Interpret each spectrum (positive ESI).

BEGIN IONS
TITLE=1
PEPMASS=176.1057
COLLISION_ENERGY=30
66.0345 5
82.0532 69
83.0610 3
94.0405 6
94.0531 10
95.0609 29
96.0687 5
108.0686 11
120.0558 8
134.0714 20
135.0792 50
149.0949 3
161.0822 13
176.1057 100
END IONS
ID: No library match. Formula: undetermined. Small ions: 161.0822 C8H9N4+, 134.0714 C7H8N3+, 120.0558 C6H6N3+. Retention 1411 s.

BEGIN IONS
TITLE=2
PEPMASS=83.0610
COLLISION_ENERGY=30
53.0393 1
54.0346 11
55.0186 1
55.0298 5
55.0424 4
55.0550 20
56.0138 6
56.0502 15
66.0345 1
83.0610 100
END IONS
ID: Tentative composition C4H7N2+. The spectrum may be mixed. Retention 1411 s.
Structure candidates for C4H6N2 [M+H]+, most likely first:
  Fomepizole, Cc1cn[nH]c1 0.31
  propanimidoyl cyanide, CCC(=N)C#N 0.07
  4-methylimidazole, Cc1cnc[nH]1 0.06
  2-Methylimidazole, Cc1ncc[nH]1 0.05
  something else 0.51
Peak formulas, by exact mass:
  m/z 54.0346 C3H4N+ loss of CH3N
  m/z 55.0298 C2H3N2+ loss of C2H4
  m/z 56.0502 C3H6N+ loss of HCN
  m/z 66.0345 C4H4N+ loss of NH3
  m/z 83.0610 C4H7N2+ precursor

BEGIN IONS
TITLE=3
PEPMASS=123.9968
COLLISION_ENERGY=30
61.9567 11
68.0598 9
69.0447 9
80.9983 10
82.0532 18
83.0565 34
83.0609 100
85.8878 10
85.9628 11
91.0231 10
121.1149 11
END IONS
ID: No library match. Formula: undetermined. The spectrum may be mixed. Retention 1411 s.

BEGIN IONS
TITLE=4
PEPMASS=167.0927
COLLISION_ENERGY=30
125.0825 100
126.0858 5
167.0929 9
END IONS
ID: Ion C7H11N4O+, likely [M+H]+ of C7H10N4O; structure open. Retention 1411 s.
Structure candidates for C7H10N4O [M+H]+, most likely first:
  CC(=O)Nc1nc(C)nc(C)n1 (in silico) 0.09
  CC(=O)Nc1nnc(C)c(C)n1 (in silico) 0.07
  something else 0.84
Peak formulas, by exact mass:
  m/z 125.0825 C5H9N4+ loss of C2H2O
  m/z 167.0929 C7H11N4O+ precursor

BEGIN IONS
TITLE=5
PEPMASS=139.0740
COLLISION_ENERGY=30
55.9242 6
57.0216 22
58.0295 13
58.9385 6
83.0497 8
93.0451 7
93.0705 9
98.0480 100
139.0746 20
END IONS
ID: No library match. Formula: undetermined. Small ions: 93.0451 C5H5N2+, 83.0497 C5H7O+. Retention 1412 s.

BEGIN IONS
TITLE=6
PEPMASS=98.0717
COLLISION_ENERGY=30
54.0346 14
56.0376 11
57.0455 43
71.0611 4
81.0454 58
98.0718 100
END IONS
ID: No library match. Formula: undetermined. Mass differences fit NH3 to 81.0454. Small ions: 81.0454 C4H5N2+. Retention 1412 s.

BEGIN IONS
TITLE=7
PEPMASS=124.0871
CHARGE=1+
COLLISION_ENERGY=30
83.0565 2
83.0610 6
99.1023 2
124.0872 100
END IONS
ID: The ion is C6H10N3+. This scan alone may not settle the call. Retention 1413 s.
Peak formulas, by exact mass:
  m/z 83.0610 C4H7N2+ loss of C2H3N
  m/z 124.0872 C6H10N3+ precursor

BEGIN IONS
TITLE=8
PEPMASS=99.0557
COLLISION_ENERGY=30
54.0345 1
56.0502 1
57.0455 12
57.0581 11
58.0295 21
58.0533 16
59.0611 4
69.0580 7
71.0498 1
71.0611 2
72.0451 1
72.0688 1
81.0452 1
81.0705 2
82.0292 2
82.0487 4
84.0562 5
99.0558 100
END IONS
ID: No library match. Formula: undetermined. Mass differences fit C2H2O to 57.0455. Small ions: 82.0292 C4H4NO+, 81.0452 C4H5N2+, 71.0498 C4H7O+. The spectrum may be mixed. Retention 1413 s.

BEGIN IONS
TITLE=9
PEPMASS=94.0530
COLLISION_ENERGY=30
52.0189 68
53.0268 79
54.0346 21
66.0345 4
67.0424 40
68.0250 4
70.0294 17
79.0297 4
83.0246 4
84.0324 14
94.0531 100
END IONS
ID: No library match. Formula: undetermined. Mass differences fit HCN to 67.0424. Retention 1414 s.

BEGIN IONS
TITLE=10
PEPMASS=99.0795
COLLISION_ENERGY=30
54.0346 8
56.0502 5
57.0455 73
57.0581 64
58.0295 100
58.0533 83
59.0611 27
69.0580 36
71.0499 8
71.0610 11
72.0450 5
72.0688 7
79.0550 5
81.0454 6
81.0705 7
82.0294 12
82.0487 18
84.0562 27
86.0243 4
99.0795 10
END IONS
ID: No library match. Formula: undetermined. Small ions: 84.0562 C3H6N3+, 81.0705 C6H9+. Retention 1414 s.

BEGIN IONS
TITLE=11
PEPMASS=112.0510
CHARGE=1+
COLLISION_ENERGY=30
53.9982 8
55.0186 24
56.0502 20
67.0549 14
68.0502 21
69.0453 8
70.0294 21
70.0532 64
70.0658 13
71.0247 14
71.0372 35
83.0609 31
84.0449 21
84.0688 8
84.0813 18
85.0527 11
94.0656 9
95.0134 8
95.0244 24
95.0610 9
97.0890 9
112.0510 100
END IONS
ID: Ion C4H6N3O+, likely [M+H]+ of C4H5N3O; structure open. The spectrum may be mixed. Retention 1414 s.
Structure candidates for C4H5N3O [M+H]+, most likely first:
  Cytosine, N=c1ccnc(O)[nH]1 0.11
  Isocytosine, Nc1nc(=O)cc[nH]1 0.05
  something else 0.84
Peak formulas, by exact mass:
  m/z 53.9982 C2NO+ loss of C2H6N2
  m/z 55.0186 C3H3O+ loss of CH3N3
  m/z 56.0502 C3H6N+ loss of CN2O
  m/z 69.0453 C3H5N2+ loss of HNCO
  m/z 70.0294 C3H4NO+ loss of CH2N2
  m/z 71.0247 C2H3N2O+ loss of C2H3N
  m/z 95.0244 C4H3N2O+ loss of NH3
  m/z 112.0510 C4H6N3O+ precursor

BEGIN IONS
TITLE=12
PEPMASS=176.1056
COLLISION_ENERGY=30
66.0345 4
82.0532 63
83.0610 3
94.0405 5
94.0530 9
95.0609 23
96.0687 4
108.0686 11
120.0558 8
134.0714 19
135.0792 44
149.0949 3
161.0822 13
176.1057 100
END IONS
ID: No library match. Formula: undetermined. Small ions: 161.0822 C8H9N4+, 134.0714 C7H8N3+, 120.0558 C6H6N3+. Retention 1414 s.

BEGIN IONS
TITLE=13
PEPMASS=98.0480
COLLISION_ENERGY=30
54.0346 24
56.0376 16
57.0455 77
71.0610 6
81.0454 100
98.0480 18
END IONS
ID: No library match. Formula: undetermined. Small ions: 81.0454 C4H5N2+. The spectrum may be mixed. Retention 1415 s.

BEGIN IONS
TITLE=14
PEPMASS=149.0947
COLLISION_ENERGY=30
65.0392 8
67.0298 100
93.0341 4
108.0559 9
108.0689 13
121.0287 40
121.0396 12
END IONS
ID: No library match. Formula: undetermined. Small ions: 108.0559 C5H6N3+. The spectrum may be mixed. Retention 1415 s.

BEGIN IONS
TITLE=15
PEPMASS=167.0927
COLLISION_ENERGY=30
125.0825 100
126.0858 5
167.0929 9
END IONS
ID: Ion C7H11N4O+, likely [M+H]+ of C7H10N4O; structure open. Class: Organonitrogen compounds. Retention 1415 s.
Structure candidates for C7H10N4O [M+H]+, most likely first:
  CC(=O)Nc1nc(C)nc(C)n1 (in silico) 0.09
  CC(=O)Nc1nnc(C)c(C)n1 (in silico) 0.07
  something else 0.84
Peak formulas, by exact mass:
  m/z 125.0825 C5H9N4+ loss of C2H2O
  m/z 167.0929 C7H11N4O+ precursor

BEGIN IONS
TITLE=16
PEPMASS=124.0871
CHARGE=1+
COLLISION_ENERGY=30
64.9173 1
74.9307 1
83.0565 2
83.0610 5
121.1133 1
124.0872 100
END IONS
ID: The ion is C6H10N3+. This scan alone may not settle the call. Retention 1416 s.

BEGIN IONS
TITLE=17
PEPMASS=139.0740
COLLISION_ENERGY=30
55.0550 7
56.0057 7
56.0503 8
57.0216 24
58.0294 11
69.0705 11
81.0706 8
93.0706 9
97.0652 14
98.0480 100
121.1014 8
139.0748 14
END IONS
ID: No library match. Formula: undetermined. Small ions: 97.0652 C6H9O+, 69.0705 C5H9+. Retention 1416 s.

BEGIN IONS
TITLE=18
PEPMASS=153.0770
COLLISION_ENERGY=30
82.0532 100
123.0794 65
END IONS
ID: Ion C6H9N4O+, likely [M+H]+ of C6H8N4O; structure open. Retention 1417 s.
Structure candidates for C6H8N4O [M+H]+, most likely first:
  2-methyl-5-(nitrosomethyl)pyrimidin-4-amine, Cc1ncc(CN=O)c(N)n1 0.08
  N-(2,6-dimethylpyrimidin-4-yl)nitrous amide, Cc1cc(NN=O)nc(C)n1 0.04
  something else 0.88

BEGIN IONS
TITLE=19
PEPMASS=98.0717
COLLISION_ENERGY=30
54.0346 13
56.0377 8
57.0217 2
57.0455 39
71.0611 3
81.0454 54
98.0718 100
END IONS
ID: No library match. Formula: undetermined. Mass differences fit NH3 to 81.0454. Small ions: 81.0454 C4H5N2+. Retention 1417 s.

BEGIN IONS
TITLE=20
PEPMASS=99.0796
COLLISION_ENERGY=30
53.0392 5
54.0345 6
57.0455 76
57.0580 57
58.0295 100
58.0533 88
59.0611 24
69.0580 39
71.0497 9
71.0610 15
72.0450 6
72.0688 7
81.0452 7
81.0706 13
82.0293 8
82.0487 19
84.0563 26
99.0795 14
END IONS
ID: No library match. Formula: undetermined. Small ions: 84.0563 C3H6N3+, 71.0610 C3H7N2+, 71.0497 C4H7O+. Retention 1417 s.

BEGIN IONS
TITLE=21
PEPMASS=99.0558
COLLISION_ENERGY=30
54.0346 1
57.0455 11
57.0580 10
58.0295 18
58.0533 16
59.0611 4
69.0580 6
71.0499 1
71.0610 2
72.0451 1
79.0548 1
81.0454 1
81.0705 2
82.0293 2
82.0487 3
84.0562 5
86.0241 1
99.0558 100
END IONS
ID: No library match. Formula: undetermined. Mass differences fit C2H2O to 57.0455. Small ions: 82.0293 C4H4NO+, 81.0454 C4H5N2+. The spectrum may be mixed. Retention 1418 s.

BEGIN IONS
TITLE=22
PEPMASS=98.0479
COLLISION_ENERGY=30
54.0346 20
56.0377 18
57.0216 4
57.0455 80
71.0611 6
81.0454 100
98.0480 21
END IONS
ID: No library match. Formula: undetermined. Small ions: 81.0454 C4H5N2+. The spectrum may be mixed. Retention 1418 s.

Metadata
Source: Mus musculus
Acquired on: Thermo Q Exactive HF-X Orbitrap
This injection: method: HILIC positive mode; extract: acetonitrile/methanol/water 4/4/2; treatment: fed (control); material: Liver; genotype: wild type
Data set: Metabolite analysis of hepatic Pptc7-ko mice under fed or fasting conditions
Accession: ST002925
